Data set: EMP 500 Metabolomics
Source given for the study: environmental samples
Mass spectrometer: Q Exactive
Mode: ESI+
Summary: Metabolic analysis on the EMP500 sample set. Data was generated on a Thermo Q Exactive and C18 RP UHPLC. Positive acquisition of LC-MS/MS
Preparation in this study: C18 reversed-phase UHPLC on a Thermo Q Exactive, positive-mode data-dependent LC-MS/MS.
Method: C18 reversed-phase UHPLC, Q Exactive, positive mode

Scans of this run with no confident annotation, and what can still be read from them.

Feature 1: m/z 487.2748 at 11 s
72.0521 / 1,
73.0287 / 100 C3H5O2+,
87.0444 / 3,
89.0596 / 72 C4H9O2+,
117.0549 / 2,
133.0859 / 39 C6H13O3+,
177.1124 / 9 C8H17O4+,
205.1066 / 2,
242.8617 / 1,
371.2096 / 2,
377.4455 / 2,
391.7793 / 2
Interpretation: Tentative composition C21H43O12+.
Chance of each structure for C21H42O12 [M+H]+: O=COCCOCCOCCOCCOCCOCCOCCOCCOCCOCCO (in silico): 0.14 | not listed: 0.86

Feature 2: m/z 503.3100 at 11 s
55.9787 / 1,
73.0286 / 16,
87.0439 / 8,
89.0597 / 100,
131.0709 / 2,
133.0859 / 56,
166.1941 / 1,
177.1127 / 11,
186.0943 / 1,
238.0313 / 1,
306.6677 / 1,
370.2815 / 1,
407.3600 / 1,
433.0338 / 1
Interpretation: Low-mass fragments fit 89.0597 C4H9O2+, 87.0439 C4H7O2+, 73.0286 C3H5O2+. Formula candidates: C28H43N2O6+ (80% of fragment height).

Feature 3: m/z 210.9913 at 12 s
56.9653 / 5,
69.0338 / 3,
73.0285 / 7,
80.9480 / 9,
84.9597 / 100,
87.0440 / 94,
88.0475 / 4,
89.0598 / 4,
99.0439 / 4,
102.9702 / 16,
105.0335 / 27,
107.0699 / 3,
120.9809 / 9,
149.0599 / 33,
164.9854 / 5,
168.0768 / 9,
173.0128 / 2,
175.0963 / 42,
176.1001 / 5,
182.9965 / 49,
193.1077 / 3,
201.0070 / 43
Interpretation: Precursor loses CO to 182.9965. Low-mass fragments fit 87.0440 C4H7O2+, 73.0285 C3H5O2+.

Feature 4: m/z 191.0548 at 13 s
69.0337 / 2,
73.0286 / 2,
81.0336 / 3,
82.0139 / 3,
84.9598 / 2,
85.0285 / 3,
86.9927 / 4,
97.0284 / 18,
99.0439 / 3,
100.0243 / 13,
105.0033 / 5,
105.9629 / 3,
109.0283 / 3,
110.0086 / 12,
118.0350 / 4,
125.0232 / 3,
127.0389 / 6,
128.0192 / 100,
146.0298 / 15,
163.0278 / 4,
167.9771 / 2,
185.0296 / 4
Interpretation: Tentative composition C7H11O6+. Some main peaks are unassigned, so the spectrum may be mixed.

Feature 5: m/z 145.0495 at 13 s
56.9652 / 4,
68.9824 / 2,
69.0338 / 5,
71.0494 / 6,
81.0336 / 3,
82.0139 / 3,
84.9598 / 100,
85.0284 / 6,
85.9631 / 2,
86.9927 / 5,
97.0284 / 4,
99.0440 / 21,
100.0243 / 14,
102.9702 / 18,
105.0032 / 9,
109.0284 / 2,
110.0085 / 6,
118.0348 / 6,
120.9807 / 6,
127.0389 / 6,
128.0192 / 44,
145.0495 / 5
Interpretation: Ion formula C6H9O4+; adduct and structure open. This scan alone may not settle the call. Some main peaks are unassigned, so the spectrum may be mixed.

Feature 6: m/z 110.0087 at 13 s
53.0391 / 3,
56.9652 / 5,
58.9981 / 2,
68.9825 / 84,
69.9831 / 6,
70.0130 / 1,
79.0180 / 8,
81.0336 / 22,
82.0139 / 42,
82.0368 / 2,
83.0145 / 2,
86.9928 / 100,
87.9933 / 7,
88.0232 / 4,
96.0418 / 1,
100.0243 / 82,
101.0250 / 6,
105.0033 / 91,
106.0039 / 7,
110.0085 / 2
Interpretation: Reads as magnesium adduct ion (MgC3H4NO2+).

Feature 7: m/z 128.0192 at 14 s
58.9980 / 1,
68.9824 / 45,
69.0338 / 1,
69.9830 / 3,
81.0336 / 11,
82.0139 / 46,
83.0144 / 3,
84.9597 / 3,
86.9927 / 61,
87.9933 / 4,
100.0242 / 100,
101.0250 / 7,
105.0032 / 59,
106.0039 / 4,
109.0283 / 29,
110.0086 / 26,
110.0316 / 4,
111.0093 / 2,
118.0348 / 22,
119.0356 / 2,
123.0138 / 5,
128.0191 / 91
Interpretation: Reads as magnesium adduct ion (MgC3H6NO3+).

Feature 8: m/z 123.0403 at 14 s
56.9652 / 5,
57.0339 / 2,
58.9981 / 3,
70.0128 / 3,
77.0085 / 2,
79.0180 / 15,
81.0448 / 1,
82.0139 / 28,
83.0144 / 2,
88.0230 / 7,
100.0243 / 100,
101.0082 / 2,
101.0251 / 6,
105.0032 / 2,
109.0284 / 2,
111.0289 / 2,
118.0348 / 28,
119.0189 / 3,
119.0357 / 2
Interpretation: Reads as magnesium adduct ion (MgC4H7N2O+).
